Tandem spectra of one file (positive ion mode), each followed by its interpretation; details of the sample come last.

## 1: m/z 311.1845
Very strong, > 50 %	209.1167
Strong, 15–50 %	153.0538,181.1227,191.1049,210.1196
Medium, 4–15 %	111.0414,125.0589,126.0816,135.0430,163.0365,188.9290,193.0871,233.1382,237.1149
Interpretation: Ion C17H27O5+, likely [M+H]+ of C17H26O5; structure open. RT = 336 s.
Assigned peaks: 125.0589 C7H9O2+ (C10H18O3 lost) | 135.0430 C8H7O2+ (C9H20O3 lost) | 153.0538 C8H9O3+ (C9H18O2 lost) | 181.1227 C11H17O2+ (C6H10O3 lost) | 191.1049 C12H15O2+ (C5H12O3 lost) | 193.0871 C11H13O3+ (C6H14O2 lost) | 209.1167 C12H17O3+ (C5H10O2 lost) | 233.1382 C11H21O5+ (C6H6 lost) | 237.1149 C13H17O4+ (C4H10O lost)

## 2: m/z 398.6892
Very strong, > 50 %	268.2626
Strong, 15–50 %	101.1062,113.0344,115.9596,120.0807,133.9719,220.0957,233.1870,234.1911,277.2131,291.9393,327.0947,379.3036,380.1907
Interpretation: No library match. Formula: undetermined. Fragments with one fitting formula: 101.1062 C5H13N2+. RT = 321 s

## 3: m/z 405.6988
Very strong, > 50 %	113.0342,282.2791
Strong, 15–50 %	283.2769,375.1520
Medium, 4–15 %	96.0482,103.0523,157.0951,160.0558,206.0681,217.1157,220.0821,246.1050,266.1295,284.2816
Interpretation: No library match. Formula: undetermined. RT = 332 s

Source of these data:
Source given for the study: environmental samples
Instrument: maXis
Study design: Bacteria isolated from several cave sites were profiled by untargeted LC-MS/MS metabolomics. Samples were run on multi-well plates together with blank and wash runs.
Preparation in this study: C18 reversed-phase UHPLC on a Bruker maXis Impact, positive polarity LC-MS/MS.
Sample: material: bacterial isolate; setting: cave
Dataset: Cave Bacteria Metabolic Profiling
